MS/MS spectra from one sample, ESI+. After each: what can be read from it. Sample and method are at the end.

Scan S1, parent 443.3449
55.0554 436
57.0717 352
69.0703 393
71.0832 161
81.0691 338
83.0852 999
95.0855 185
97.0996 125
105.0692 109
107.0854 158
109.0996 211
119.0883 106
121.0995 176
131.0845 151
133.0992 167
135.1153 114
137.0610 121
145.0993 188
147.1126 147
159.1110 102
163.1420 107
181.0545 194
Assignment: Low-mass fragments fit 163.1420 C7H19N2O2+, 131.0845 C10H11+, 107.0854 C8H11+, 105.0692 C8H9+, 97.0996 C7H13+, 95.0855 C7H11+, 83.0852 C6H11+, 81.0691 C6H9+, 69.0703 C5H9+. Observed at 44.7 min.

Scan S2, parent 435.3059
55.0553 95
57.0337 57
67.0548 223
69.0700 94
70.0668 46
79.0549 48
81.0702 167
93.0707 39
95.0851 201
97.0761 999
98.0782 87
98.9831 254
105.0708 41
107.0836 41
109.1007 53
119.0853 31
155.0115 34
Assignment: Low-mass fragments fit 109.1007 C8H13+, 97.0761 C5H9N2+, 95.0851 C7H11+, 81.0702 C6H9+, 69.0700 C5H9+, 67.0548 C5H7+, 57.0337 C3H5O+. Observed at 44.6 min.

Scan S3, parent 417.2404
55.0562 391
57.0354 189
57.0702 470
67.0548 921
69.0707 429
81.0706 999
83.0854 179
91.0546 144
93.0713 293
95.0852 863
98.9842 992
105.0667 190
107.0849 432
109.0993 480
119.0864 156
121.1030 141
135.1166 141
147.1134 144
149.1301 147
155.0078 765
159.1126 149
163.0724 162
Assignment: Low-mass fragments fit 135.1166 C10H15+, 107.0849 C8H11+, 95.0852 C7H11+, 91.0546 C7H7+, 83.0854 C6H11+, 81.0706 C6H9+, 69.0707 C5H9+, 67.0548 C5H7+, 57.0702 C4H9+. Observed at 44.7 min.

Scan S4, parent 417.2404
55.0530 329 C4H7+
57.0698 357 C4H9+
67.0564 698
69.0693 297 C5H9+
71.0846 194 C5H11+
81.0700 992 C6H9+
83.0841 285 C6H11+
91.0553 194
93.0679 356
95.0858 979 C7H11+
98.9834 999 H4O4P+
99.0808 171 C6H11O+
105.0689 176 C8H9+
107.0833 232
109.0621 210
109.1010 624 C8H13+
119.0841 273 C9H11+
121.1007 278 C9H13+
123.1128 198
133.0990 305
135.1126 245
155.0094 889 C3H8O5P+
Assignment: Ion formula probably C21H38O6P+. Observed at 44.7 min.
Chance of each structure for C21H37O6P [M+H]+: 0.43 CPA(18:2(9Z,12Z)/0:0), CCCCCC=CCC=CCCCCCCCC(=O)OCC1COP(=O)(O)O1; 0.57 other

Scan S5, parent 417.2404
57.0688 146 C4H9+
59.0580 137
67.0533 361 C5H7+
69.0685 178 C5H9+
81.0708 481
93.0715 240
95.0845 634 C7H11+
97.0979 238
98.9839 326 H4O4P+
99.0825 160
107.0860 190 C8H11+
109.1017 426 C8H13+
121.0971 162
133.1011 175 C10H13+
137.1266 170
145.0988 148
147.1161 136 C11H15+
151.1448 147
155.0089 999 C3H8O5P+
161.1318 177 C12H17+
175.1475 195 C13H19+
263.2349 217 C18H31O+
Assignment: Ion formula probably C21H38O6P+. Observed at 44.6 min.
Chance of each structure for C21H37O6P [M+H]+: 0.43 CPA(18:2(9Z,12Z)/0:0), CCCCCC=CCC=CCCCCCCCC(=O)OCC1COP(=O)(O)O1; 0.57 other

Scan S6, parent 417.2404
55.0534 252 C4H7+
57.0717 333
67.0542 699 C5H7+
69.0685 172 C5H9+
79.0540 348 C6H7+
81.0714 919
83.0856 182 C6H11+
91.0528 176 C7H7+
93.0718 201
95.0859 843 C7H11+
97.0660 120
97.0992 144
98.9838 999 H4O4P+
107.0832 299
109.1007 581 C8H13+
121.0987 231
133.0986 193
155.0104 853 C3H8O5P+
161.1297 201
175.1491 122
185.1367 130
263.2375 173 C18H31O+
Assignment: Ion formula probably C21H38O6P+. Observed at 44.6 min.
Chance of each structure for C21H37O6P [M+H]+: 0.43 CPA(18:2(9Z,12Z)/0:0), CCCCCC=CCC=CCCCCCCCC(=O)OCC1COP(=O)(O)O1; 0.57 other

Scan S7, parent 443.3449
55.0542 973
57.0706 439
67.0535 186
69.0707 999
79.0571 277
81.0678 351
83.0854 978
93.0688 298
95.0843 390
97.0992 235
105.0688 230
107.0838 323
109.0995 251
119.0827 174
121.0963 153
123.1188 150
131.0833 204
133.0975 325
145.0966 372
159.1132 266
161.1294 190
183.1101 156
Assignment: Low-mass fragments fit 83.0854 C6H11+, 69.0707 C5H9+, 67.0535 C5H7+, 57.0706 C4H9+, 55.0542 C4H7+. Observed at 44.7 min.

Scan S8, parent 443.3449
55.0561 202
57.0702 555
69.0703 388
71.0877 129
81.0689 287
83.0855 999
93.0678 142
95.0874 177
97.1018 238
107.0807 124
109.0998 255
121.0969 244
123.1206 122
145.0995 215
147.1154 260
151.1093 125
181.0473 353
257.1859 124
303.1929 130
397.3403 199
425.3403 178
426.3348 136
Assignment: Precursor loses CH2O2 to 397.3403. Tentative formulas, best first: C24H47N2O5+ (score 0.78, explains 68%). Top candidate: [M+H]+ of C24H46N2O5. Under C24H47N2O5+: assigned ions: 397.3403 C23H45N2O3+, 257.1859 C13H25N2O3+, 181.0473 C9H9O4+, 147.1154 C11H15+, 145.0995 C11H13+, 121.0969 C4H13N2O2+, 109.0998 C8H13+, 107.0807 C3H11N2O2+, 97.1018 C7H13+, 83.0855 C6H11+, 81.0689 C6H9+, 69.0703 C5H9+, 57.0702 C4H9+. Observed at 44.7 min.

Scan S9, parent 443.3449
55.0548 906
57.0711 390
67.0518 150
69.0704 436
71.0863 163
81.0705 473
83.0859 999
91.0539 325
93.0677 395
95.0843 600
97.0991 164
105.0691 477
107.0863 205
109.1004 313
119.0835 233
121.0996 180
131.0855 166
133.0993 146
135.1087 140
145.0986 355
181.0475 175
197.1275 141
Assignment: Low-mass fragments fit 131.0855 C10H11+, 109.1004 C8H13+, 105.0691 C8H9+, 91.0539 C7H7+, 83.0859 C6H11+, 81.0705 C6H9+, 71.0863 C5H11+, 69.0704 C5H9+, 55.0548 C4H7+. Commonly read as 91.0539 (benzyl or tropylium), though other structures fit. Observed at 44.7 min.

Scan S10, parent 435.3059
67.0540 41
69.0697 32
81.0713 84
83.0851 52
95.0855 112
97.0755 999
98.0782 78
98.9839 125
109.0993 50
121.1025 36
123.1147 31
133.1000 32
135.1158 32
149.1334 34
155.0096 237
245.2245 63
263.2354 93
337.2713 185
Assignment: Low-mass fragments fit 97.0755 C5H9N2+, 95.0855 C7H11+, 83.0851 C6H11+. Observed at 44.6 min.

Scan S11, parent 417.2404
57.0696 138 C4H9+
67.0551 152 C5H7+
71.0859 108 C5H11+
81.0687 414 C6H9+
83.0828 86
95.0860 424 C7H11+
97.1007 136 C7H13+
98.9842 411 H4O4P+
107.0861 84 C8H11+
109.1011 146 C8H13+
121.1011 176 C9H13+
123.1208 149
133.1005 97 C10H13+
135.1130 133
149.1297 98
155.0094 999 C3H8O5P+
155.1084 133
163.0732 116
189.1558 90
245.2289 156
246.2293 105
263.2333 196
Assignment: Ion formula probably C21H38O6P+. Observed at 44.7 min.
Chance of each structure for C21H37O6P [M+H]+: 0.43 CPA(18:2(9Z,12Z)/0:0), CCCCCC=CCC=CCCCCCCCC(=O)OCC1COP(=O)(O)O1; 0.57 other

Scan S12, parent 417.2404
57.0712 199
67.0548 260 C5H7+
69.0695 190 C5H9+
71.0880 134
79.0547 117 C6H7+
81.0707 499 C6H9+
83.0856 178 C6H11+
93.0672 186
95.0860 406 C7H11+
98.9839 471 H4O4P+
107.0853 221 C8H11+
109.0995 196 C8H13+
119.0883 125
121.1017 128 C9H13+
123.1165 133 C9H15+
133.0994 178 C10H13+
147.1129 142
155.0100 999 C3H8O5P+
155.1061 108 C9H15O2+
161.1317 151 C12H17+
245.2256 146 C18H29+
263.2323 367
Assignment: Ion formula probably C21H38O6P+. Observed at 44.7 min.
Chance of each structure for C21H37O6P [M+H]+: 0.43 CPA(18:2(9Z,12Z)/0:0), CCCCCC=CCC=CCCCCCCCC(=O)OCC1COP(=O)(O)O1; 0.57 other

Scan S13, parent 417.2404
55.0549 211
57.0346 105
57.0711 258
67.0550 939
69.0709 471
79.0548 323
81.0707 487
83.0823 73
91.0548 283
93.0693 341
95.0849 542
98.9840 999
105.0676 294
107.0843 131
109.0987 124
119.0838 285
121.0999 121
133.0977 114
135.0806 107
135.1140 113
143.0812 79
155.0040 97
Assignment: Low-mass fragments fit 135.0806 C9H11O+, 95.0849 C7H11+, 93.0693 C7H9+, 91.0548 C7H7+, 81.0707 C6H9+, 79.0548 C6H7+, 67.0550 C5H7+, 55.0549 C4H7+. Commonly read as 91.0548 (benzyl or tropylium), though other structures fit. Observed at 44.7 min.

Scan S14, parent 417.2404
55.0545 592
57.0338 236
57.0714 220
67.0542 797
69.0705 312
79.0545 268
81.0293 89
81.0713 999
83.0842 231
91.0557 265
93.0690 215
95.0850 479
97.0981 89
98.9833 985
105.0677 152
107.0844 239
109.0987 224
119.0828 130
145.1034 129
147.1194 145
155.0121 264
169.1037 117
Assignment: Low-mass fragments fit 95.0850 C7H11+, 93.0690 C7H9+, 83.0842 C6H11+, 79.0545 C6H7+, 69.0705 C5H9+, 67.0542 C5H7+, 57.0338 C3H5O+, 55.0545 C4H7+. Observed at 44.6 min.

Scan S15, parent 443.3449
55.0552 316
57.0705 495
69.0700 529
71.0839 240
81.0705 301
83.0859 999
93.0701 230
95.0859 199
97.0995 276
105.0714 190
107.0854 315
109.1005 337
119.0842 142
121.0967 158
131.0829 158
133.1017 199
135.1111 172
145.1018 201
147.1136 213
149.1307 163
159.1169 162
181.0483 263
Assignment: Low-mass fragments fit 159.1169 C12H15+, 135.1111 C5H15N2O2+, 133.1017 C10H13+, 109.1005 C8H13+, 107.0854 C8H11+, 97.0995 C7H13+, 95.0859 C7H11+, 93.0701 C7H9+, 83.0859 C6H11+, 81.0705 C6H9+, 69.0700 C5H9+, 57.0705 C4H9+, 55.0552 C4H7+. Tentative formulas, best first: C24H47N2O5+ (score 0.49, explains 83%). Observed at 44.7 min.

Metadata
Species: Sarcandra hainanensis
Instrument: 6520B Q-TOF LC/MS
Study design: UPLC-MS/MS profiling of a Sarcandra hainanensis plant extract to discover lindenane sesquiterpenoids. Runs differ only by the precursor m/z range acquired; there is no comparison between experimental groups.
Preparation in this study: Plant extract analysed by UPLC-MS/MS on an Agilent 6520B Q-TOF in positive mode, with separate acquisitions for precursor ranges 200-400, 400-600 and 600-1000.
Material: plant extract
Study: UPLC-MS/MS data of Sarcandra hainanensis extract
MassIVE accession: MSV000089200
